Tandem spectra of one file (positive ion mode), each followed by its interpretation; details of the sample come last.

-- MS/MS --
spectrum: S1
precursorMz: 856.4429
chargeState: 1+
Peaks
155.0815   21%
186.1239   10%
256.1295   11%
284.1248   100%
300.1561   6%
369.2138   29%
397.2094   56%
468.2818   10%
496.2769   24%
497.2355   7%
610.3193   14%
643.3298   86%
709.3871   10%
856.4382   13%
Likely formula C37H61N9O14 ([M+H]+, ion C37H62N9O14+). Likely class: Carboxylic acids and derivatives. (p = 0.82). RT 214 s.
Peak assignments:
155.0815 = C7H11N2O2+
186.1239 = C8H16N3O2+
256.1295 = C11H18N3O4+
643.3298 = C28H47N6O11+
856.4382 = C37H62N9O14+ precursor
Candidates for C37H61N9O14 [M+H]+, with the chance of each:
CCC(C)C(NC(=O)C(CCC(=O)O)NC(=O)CNC(=O)C1CCCN1C(=O)C(NC(=O)C(N)CC(N)=O)C(C)C)C(=O)NC(C(=O)NC(CCC(=O)O)C(=O)O)C(C)C (in silico): 7%
CC(C)CC(NC(=O)C(CCC(=O)O)NC(=O)CNC(=O)C1CCCN1C(=O)C(NC(=O)C(N)CC(N)=O)C(C)C)C(=O)NC(C(=O)NC(CCC(=O)O)C(=O)O)C(C)C (in silico): 4%
other: 89%

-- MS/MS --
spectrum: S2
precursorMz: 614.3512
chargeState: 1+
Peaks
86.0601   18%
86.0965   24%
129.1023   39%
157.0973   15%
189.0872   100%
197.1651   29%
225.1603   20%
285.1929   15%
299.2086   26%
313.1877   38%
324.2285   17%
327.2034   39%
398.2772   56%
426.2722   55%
Likely formula C27H47N7O9 ([M+H]+, ion C27H48N7O9+). (p = 0.90). RT 216 s.
Peak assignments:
86.0601 = C4H8NO+
86.0965 = C5H12N+
129.1023 = C6H13N2O+
157.0973 = C7H13N2O2+
189.0872 = C7H13N2O4+
197.1651 = C11H21N2O+
225.1603 = C12H21N2O2+
285.1929 = C13H25N4O3+
299.2086 = C14H27N4O3+
313.1877 = C14H25N4O4+
324.2285 = C17H30N3O3+
327.2034 = C15H27N4O4+
398.2772 = C19H36N5O4+
426.2722 = C20H36N5O5+ loss of C7H12N2O4

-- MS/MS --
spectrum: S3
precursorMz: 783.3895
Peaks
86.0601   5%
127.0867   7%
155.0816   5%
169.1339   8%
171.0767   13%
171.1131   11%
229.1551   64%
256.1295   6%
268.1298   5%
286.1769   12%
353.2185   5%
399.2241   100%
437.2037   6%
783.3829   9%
Small ions: 171.1131 C8H15N2O2+, 171.0767 C7H11N2O3+, 169.1339 C9H17N2O+, 127.0867 C6H11N2O+. No confident formula. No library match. RT 217 s.

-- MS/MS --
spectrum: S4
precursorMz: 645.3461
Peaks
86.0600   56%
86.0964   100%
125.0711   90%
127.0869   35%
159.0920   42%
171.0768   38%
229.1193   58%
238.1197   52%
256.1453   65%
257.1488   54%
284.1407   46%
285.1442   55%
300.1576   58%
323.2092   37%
Small ions: 171.0768 C7H11N2O3+, 159.0920 C10H11N2+, 127.0869 C6H11N2O+, 125.0711 C6H9N2O+, 86.0964 C5H12N+, 86.0600 C4H8NO+. Often a marker: 159.0920 (tryptophan immonium), 86.0964 (leucine or isoleucine immonium); isomers are possible. No confident formula. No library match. RT 218 s.

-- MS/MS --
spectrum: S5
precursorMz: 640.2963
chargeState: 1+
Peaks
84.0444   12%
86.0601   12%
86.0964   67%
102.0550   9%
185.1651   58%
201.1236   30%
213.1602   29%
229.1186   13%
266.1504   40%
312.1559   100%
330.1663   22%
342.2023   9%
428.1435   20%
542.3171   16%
Likely formula C25H46N5O12P ([M+H]+, ion C25H47N5O12P+). (p = 0.70). RT 218 s.
Peak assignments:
84.0444 = C4H6NO+
86.0601 = C4H8NO+
86.0964 = C5H12N+
102.0550 = C4H8NO2+
185.1651 = C10H21N2O+
201.1236 = C9H17N2O3+
213.1602 = C11H21N2O2+
229.1186 = C10H17N2O4+
266.1504 = C13H20N3O3+
312.1559 = C14H22N3O5+
330.1663 = C14H24N3O6+
342.2023 = C16H28N3O5+
428.1435 = C14H27N3O10P+
542.3171 = C25H44N5O8+ loss of H3PO4

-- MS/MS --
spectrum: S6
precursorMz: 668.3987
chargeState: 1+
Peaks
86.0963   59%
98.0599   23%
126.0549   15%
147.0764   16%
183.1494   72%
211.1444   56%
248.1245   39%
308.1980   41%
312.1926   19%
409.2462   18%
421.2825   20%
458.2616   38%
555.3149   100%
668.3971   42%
[M+H]+ of C31H53N7O9; a weak lead is CCC(C)C(N)C(=O)N1CCCC1C(=O)N1CCCC1C(=O)NC(CC(C)C)C(=O)NC(C(=O)NC(CCC(N)=O)C(=O)O)C(C)O or something close to it. (p = 0.52). RT 219 s.
Peak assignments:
86.0963 = C5H12N+
98.0599 = C5H8NO+
126.0549 = C6H8NO2+
147.0764 = C5H11N2O3+
183.1494 = C10H19N2O+
211.1444 = C11H19N2O2+
409.2462 = C22H35NO6+•
421.2825 = C24H39NO5+•
458.2616 = C20H36N5O7+
555.3149 = C25H43N6O8+ loss of C6H11NO
668.3971 = C31H54N7O9+ precursor
Candidates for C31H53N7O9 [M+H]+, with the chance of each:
CCC(C)C(N)C(=O)N1CCCC1C(=O)N1CCCC1C(=O)NC(CC(C)C)C(=O)NC(C(=O)NC(CCC(N)=O)C(=O)O)C(C)O: 24%
other: 76%

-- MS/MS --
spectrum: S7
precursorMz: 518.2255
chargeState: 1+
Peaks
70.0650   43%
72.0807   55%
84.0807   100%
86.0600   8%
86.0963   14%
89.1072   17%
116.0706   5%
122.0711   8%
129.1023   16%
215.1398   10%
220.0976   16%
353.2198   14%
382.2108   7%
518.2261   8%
Small ions: 129.1023 C6H13N2O+, 122.0711 C6H8N3+, 116.0706 C5H10NO2+, 89.1072 C4H13N2+, 86.0963 C5H12N+, 86.0600 C4H8NO+, 84.0807 C5H10N+, 72.0807 C4H10N+, 70.0650 C4H8N+. Often a marker: 84.0807 (lysine or pipecolate immonium), 70.0650 (proline immonium); isomers are possible. Tentative formulas, best first: C24H32N5O8+, score 0.17. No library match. RT 220 s.

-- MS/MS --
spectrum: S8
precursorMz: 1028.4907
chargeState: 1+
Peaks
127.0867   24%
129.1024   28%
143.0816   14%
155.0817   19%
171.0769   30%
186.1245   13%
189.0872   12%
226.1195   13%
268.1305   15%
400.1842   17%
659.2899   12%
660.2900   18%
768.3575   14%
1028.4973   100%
Small ions: 171.0769 C7H11N2O3+, 155.0817 C7H11N2O2+, 143.0816 C6H11N2O2+, 129.1024 C6H13N2O+, 127.0867 C6H11N2O+. No confident formula. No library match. RT 220 s.

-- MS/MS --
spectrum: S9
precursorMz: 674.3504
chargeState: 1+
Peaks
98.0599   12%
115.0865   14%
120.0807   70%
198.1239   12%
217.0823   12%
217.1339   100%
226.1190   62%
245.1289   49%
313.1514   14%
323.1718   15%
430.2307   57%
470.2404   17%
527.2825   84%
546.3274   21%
[M+H]+ of C32H47N7O9; probably CC(C)C(NC(=O)C(CO)NC(=O)C(CCC(N)=O)NC(=O)C1CCCN1C(=O)C1CCCN1C(=O)C(N)Cc1ccccc1)C(=O)O or a near isomer. (p = 0.74). RT 222 s.
Peak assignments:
98.0599 = C5H8NO+
115.0865 = C5H11N2O+
120.0807 = C8H10N+
198.1239 = C9H16N3O2+
217.1339 = C13H17N2O+
226.1190 = C10H16N3O3+
245.1289 = C14H17N2O2+
313.1514 = C13H21N4O5+
323.1718 = C15H23N4O4+
430.2307 = C18H32N5O7+
470.2404 = C24H32N5O5+
527.2825 = C23H39N6O8+ loss of C9H9NO
546.3274 = C28H44N5O6+ loss of C4H4N2O3
Candidates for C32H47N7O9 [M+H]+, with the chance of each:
CC(C)C(NC(=O)C(CO)NC(=O)C(CCC(N)=O)NC(=O)C1CCCN1C(=O)C1CCCN1C(=O)C(N)Cc1ccccc1)C(=O)O: 74%
other: 26%

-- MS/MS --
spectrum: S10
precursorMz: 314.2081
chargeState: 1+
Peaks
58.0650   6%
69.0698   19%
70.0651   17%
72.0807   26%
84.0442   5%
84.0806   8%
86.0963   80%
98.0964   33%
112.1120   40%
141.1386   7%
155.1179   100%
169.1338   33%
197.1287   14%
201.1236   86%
Likely formula C15H27N3O4 ([M+H]+, ion C15H28N3O4+). Likely class: Carboxylic acids and derivatives. (p = 0.76). RT 222 s.
Peak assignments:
58.0650 = C3H8N+
69.0698 = C5H9+
70.0651 = C4H8N+
72.0807 = C4H10N+
84.0442 = C4H6NO+
84.0806 = C5H10N+
86.0963 = C5H12N+
98.0964 = C6H12N+
112.1120 = C7H14N+
141.1386 = C8H17N2+ loss of C7H11NO4
155.1179 = C8H15N2O+ loss of C7H13NO3
169.1338 = C9H17N2O+ loss of C6H11NO3
197.1287 = C10H17N2O2+ loss of C5H11NO2
201.1236 = C9H17N2O3+ loss of C6H11NO

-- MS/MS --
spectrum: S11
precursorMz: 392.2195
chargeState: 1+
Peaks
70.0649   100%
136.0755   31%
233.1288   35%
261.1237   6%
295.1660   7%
[M+H]+ of C20H29N3O5; a weak lead is Pro-Tyr-Ile, CCC(C)C(NC(=O)C(Cc1ccc(O)cc1)NC(=O)C1CCCN1)C(=O)O or something close to it. (p = 0.52). RT 222 s.
Peak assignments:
70.0649 = C4H8N+
136.0755 = C8H10NO+
233.1288 = C13H17N2O2+ loss of C7H13NO3
261.1237 = C14H17N2O3+ loss of C6H13NO2
295.1660 = C15H23N2O4+ loss of C5H7NO
Candidates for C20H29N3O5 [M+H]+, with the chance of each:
Pro-Tyr-Leu, CC(C)CC(NC(=O)C(Cc1ccc(O)cc1)NC(=O)C1CCCN1)C(=O)O: 22%
Pro-Tyr-Ile, CCC(C)C(NC(=O)C(Cc1ccc(O)cc1)NC(=O)C1CCCN1)C(=O)O: 16%
other: 62%

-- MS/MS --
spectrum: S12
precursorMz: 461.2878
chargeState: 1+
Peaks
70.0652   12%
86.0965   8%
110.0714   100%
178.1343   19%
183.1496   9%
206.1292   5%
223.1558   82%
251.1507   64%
Small ions: 110.0714 C5H8N3+, 86.0965 C5H12N+, 70.0652 C4H8N+. Often a marker: 110.0714 (histidine immonium); isomers are possible. Tentative formulas, best first: C23H37N6O4+, score 0.15. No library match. RT 223 s.

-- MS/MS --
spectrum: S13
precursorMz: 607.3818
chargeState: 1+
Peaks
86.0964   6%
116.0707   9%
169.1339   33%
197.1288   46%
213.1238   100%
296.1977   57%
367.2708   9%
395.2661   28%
[M+H]+ of C30H50N6O7; a weak lead is CC(C)C(NC(=O)C1CCCN1)C(=O)NC(C(=O)NC(C(=O)N1CCCC1C(=O)N1CCCC1C(=O)O)C(C)C)C(C)C or something close to it. (p = 0.64). RT 224 s.
Peak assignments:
86.0964 = C5H12N+
116.0707 = C5H10NO2+
169.1339 = C9H17N2O+
197.1288 = C10H17N2O2+
213.1238 = C10H17N2O3+
296.1977 = C15H26N3O3+
367.2708 = C19H35N4O3+
395.2661 = C20H35N4O4+
Candidates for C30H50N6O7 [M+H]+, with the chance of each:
CC(C)C(NC(=O)C1CCCN1)C(=O)NC(C(=O)NC(C(=O)N1CCCC1C(=O)N1CCCC1C(=O)O)C(C)C)C(C)C: 64%
CC(C)C(N)C(=O)N1CCCC1C(=O)NC(C(=O)NC(C(=O)N1CCCC1C(=O)N1CCCC1C(=O)O)C(C)C)C(C)C (in silico): 4%
other: 32%

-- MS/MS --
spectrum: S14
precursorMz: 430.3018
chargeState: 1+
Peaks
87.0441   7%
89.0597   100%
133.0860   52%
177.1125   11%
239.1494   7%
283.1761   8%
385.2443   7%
Best ion formula, uncertain: C19H44NO9+. (p = 0.68). RT 225 s.
Peak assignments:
87.0441 = C4H7O2+
89.0597 = C4H9O2+
239.1494 = C10H23O6+ loss of C9H21NO3
283.1761 = C12H27O7+ loss of C7H17NO2
385.2443 = C17H37O9+ loss of C2H7N
Candidates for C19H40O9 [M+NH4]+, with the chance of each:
CC(C)OCCOCCOCCOCCOCCOCCOCCOCCO: 12%
CCCOCCOCCOCCOCCOCCOCCOCCOCCO: 4%
other: 84%

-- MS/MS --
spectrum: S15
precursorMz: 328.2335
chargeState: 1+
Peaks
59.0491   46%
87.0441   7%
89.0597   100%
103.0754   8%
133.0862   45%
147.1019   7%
Tentatively COCCOCCOCCOCCOCCOCCOC (C14H30O7, [M+NH4]+). (p = 0.59). RT 225 s.
Peak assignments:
59.0491 = C3H7O+
87.0441 = C4H7O2+
89.0597 = C4H9O2+
103.0754 = C5H11O2+
147.1019 = C7H15O3+ loss of C7H19NO4
Candidates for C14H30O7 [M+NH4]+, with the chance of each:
COCCOCCOCCOCCOCCOCCOC: 59%
other: 41%

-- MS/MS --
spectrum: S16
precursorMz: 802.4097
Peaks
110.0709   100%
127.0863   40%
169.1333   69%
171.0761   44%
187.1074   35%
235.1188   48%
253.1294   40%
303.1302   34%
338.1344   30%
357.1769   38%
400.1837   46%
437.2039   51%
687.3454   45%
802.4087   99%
Likely formula C37H55N9O11 ([M+H]+, ion C37H56N9O11+). (p = 0.82). RT 229 s.
Peak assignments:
110.0709 = C5H8N3+
127.0863 = C6H11N2O+
169.1333 = C9H17N2O+
171.0761 = C7H11N2O3+
187.1074 = C8H15N2O3+
235.1188 = C11H15N4O2+
253.1294 = C11H17N4O3+
303.1302 = C11H19N4O6+
338.1344 = C15H20N3O6+
357.1769 = C15H25N4O6+
687.3454 = C32H47N8O9+ loss of C5H9NO2
802.4087 = C37H56N9O11+ precursor

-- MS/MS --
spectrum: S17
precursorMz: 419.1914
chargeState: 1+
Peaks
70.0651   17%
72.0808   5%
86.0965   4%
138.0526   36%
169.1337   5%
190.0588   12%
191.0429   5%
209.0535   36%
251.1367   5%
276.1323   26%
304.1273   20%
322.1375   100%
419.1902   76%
Best ion formula, uncertain: C18H28N4NaO6+. (p = 0.51). RT 230 s.
Peak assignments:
70.0651 = C4H8N+
72.0808 = C4H10N+
86.0965 = C5H12N+
138.0526 = C5H9NNaO2+
169.1337 = C9H17N2O+
190.0588 = C7H9N3NaO2+
191.0429 = C7H8N2NaO3+
209.0535 = C7H10N2NaO4+
251.1367 = C11H20N2NaO3+ loss of C7H8N2O3
276.1323 = C12H19N3NaO3+ loss of C6H9NO3
304.1273 = C13H19N3NaO4+ loss of C5H9NO2
322.1375 = C13H21N3NaO5+ loss of C5H7NO
419.1902 = C18H28N4NaO6+ precursor

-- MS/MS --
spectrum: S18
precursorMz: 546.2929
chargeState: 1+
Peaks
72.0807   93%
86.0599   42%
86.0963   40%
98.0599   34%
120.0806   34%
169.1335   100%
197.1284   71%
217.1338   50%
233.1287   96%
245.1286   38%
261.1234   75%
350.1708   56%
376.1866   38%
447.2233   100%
Best ion formula, uncertain: C27H40N5O7+. (p = 0.84). RT 231 s.
Peak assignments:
72.0807 = C4H10N+
86.0599 = C4H8NO+
86.0963 = C5H12N+
98.0599 = C5H8NO+
120.0806 = C8H10N+
169.1335 = C9H17N2O+
197.1284 = C10H17N2O2+
217.1338 = C13H17N2O+
233.1287 = C13H17N2O2+
245.1286 = C14H17N2O2+
261.1234 = C14H17N2O3+
350.1708 = C17H24N3O5+ loss of C10H16N2O2
376.1866 = C19H26N3O5+ loss of C8H14N2O2
447.2233 = C22H31N4O6+ loss of C5H9NO
Candidates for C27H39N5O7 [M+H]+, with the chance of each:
CC(N)C(=O)NC(C(=O)N1CCCC1C(=O)NC(Cc1ccc(O)cc1)C(=O)N1CCCC1C(=O)O)C(C)C: 13%
other: 87%

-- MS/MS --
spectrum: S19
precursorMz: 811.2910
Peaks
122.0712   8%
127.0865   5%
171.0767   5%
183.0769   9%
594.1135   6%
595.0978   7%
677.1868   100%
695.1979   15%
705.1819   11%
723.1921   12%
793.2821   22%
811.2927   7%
Small ions: 127.0865 C6H11N2O+, 122.0712 C6H8N3+. No confident formula. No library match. RT 232 s.

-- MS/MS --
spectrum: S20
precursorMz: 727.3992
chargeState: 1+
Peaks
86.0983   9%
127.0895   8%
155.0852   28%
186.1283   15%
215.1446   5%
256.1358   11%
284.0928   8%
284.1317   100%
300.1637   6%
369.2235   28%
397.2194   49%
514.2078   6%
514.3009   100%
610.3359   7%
Likely formula C32H54N8O11 ([M+H]+, ion C32H55N8O11+). Likely class: Carboxylic acids and derivatives. A better scan would help confirm this. (p = 0.87). RT 235 s.
Peak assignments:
155.0852 = C12H11+
186.1283 = C13H16N+
610.3359 = C31H44N7O6+ loss of CH11NO5

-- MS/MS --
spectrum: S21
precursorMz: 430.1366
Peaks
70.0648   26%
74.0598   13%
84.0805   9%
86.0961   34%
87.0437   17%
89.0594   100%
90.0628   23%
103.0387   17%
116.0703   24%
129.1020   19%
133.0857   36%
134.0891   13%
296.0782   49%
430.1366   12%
Likely formula C19H19N5O7 ([M+H]+, ion C19H20N5O7+). A better scan would help confirm this. (p = 0.81). RT 235 s.
Peak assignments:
70.0648 = C4H8N+
74.0598 = C3H8NO+
84.0805 = C5H10N+
86.0961 = C5H12N+
87.0437 = C4H7O2+
89.0594 = C4H9O2+
103.0387 = C4H7O3+
116.0703 = C5H10NO2+
129.1020 = C6H13N2O+
296.0782 = C14H10N5O3+ loss of C5H10O4
430.1366 = C19H20N5O7+ precursor
Candidates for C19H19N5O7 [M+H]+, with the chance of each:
O=c1[nH]c(=O)c2nc(-c3c[nH]c4ccccc34)c(=O)n(CC(O)C(O)C(O)CO)c2[nH]1: 37%
other: 63%

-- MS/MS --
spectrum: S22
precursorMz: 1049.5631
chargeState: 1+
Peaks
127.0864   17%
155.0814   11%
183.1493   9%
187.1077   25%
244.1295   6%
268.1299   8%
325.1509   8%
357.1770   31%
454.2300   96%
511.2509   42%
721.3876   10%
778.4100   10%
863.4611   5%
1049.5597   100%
Small ions: 155.0814 C7H11N2O2+, 127.0864 C6H11N2O+. No confident formula. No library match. RT 237 s.

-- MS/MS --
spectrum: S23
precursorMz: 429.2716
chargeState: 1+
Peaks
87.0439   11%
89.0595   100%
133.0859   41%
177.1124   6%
Likely formula C19H40O10 ([M+H]+, ion C19H41O10+). (p = 0.86). RT 238 s.
Peak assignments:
87.0439 = C4H7O2+
89.0595 = C4H9O2+
Candidates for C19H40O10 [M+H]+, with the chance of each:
CC(O)COCCOCCOCCOCCOCCOCCOCCOCCO: 13%
CC(CO)OCCOCCOCCOCCOCCOCCOCCOCCO (in silico): 6%
OCCCOCCOCCOCCOCCOCCOCCOCCOCCO (in silico): 4%
nonaethylene glycol monomethyl ether, COCCOCCOCCOCCOCCOCCOCCOCCOCCO: 4%
other: 73%

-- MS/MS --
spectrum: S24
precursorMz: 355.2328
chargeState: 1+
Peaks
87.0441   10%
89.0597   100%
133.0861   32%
[M+H]+ of C16H34O8; a weak lead is COCCOCCOCCOCCOCCOCCOCCCO or something close to it. (p = 0.51). RT 240 s.
Peak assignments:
87.0441 = C4H7O2+
89.0597 = C4H9O2+
Candidates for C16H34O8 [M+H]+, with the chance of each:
COCCOCCOCCOCCOCCOCCOCCOC: 23%
COCCOCCOCCOCCOCCOCCOCCCO: 5%
other: 72%

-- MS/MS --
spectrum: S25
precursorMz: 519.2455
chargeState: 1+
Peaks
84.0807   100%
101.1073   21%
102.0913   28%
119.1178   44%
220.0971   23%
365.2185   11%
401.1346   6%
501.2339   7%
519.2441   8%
Best ion formula, uncertain: C23H36N4NaO8+. This ion alone may not settle the call. (p = 0.52). RT 241 s.
Peak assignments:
84.0807 = C5H10N+
101.1073 = C5H13N2+
102.0913 = C5H12NO+
119.1178 = C5H15N2O+
220.0971 = C12H14NO3+
365.2185 = C18H29N4O4+ loss of C5H7NaO4
519.2441 = C23H36N4NaO8+ precursor

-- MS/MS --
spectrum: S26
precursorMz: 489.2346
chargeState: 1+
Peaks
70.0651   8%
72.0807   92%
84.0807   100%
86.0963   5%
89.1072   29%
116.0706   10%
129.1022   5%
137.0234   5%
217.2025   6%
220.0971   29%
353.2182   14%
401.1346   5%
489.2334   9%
[M+H]+ of C24H32N4O7, probably Cepaciachelin, NCCCCNC(=O)C(CCCCNC(=O)c1cccc(O)c1O)NC(=O)c1cccc(O)c1O. (p = 0.73). RT 243 s.
Peak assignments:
70.0651 = C4H8N+
72.0807 = C4H10N+ (piece *CCCCN)
84.0807 = C5H10N+
86.0963 = C5H12N+
89.1072 = C4H13N2+ (piece *NCCCCN)
116.0706 = C5H10NO2+
129.1022 = C6H13N2O+
137.0234 = C7H5O3+ (piece *C(=O)c1cccc(O)c1O)
217.2025 = C10H25N4O+
220.0971 = C12H14NO3+
353.2182 = C17H29N4O4+ loss of C7H4O3
401.1346 = C20H21N2O7+ (piece *C(=O)C(CCCCNC(=O)c1cccc(O)c1O)NC(=O)c1cccc(O)c1O)
489.2334 = C24H33N4O7+ precursor
Candidates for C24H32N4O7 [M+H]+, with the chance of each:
Cepaciachelin, NCCCCNC(=O)C(CCCCNC(=O)c1cccc(O)c1O)NC(=O)c1cccc(O)c1O: 73%
other: 27%

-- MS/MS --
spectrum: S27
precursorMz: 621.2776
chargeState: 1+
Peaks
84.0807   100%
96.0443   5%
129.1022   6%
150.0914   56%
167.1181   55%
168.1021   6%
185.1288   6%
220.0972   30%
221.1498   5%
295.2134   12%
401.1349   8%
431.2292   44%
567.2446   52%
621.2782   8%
Mass differences fit 3 H2O to 567.2446. Small ions: 168.1021 C9H14NO2+, 167.1181 C9H15N2O+, 150.0914 C9H12NO+, 129.1022 C6H13N2O+, 96.0443 C5H6NO+, 84.0807 C5H10N+. Often a marker: 84.0807 (lysine or pipecolate immonium); isomers are possible. Tentative formulas, best first: C29H41N4O11+, score 0.17. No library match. RT 245 s.

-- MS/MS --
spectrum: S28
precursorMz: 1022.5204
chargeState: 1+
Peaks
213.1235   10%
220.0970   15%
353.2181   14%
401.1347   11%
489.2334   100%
Best ion formula, uncertain: C50H72N9O14+. This ion alone may not settle the call. (p = 0.56). RT 246 s.
Peak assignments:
213.1235 = C10H17N2O3+
220.0970 = C12H14NO3+

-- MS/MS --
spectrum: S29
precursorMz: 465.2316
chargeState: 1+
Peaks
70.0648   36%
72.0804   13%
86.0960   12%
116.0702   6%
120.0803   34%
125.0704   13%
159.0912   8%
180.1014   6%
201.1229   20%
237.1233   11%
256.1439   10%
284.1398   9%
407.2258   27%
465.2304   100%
Small ions: 159.0912 C10H11N2+, 120.0803 C8H10N+, 116.0702 C5H10NO2+, 86.0960 C5H12N+, 72.0804 C4H10N+, 70.0648 C4H8N+. Often a marker: 159.0912 (tryptophan immonium), 120.0803 (phenylalanine immonium), 86.0960 (leucine or isoleucine immonium); isomers are possible. No confident formula. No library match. RT 246 s.

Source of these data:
Organism or sample type: Burkholderia
Acquired on: Orbitrap ID-X
Preparation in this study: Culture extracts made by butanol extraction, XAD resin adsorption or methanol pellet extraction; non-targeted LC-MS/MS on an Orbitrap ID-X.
Sample: medium: M9; extract: XAD resin; method: Orbitrap ID-X LC-MS/MS
Project: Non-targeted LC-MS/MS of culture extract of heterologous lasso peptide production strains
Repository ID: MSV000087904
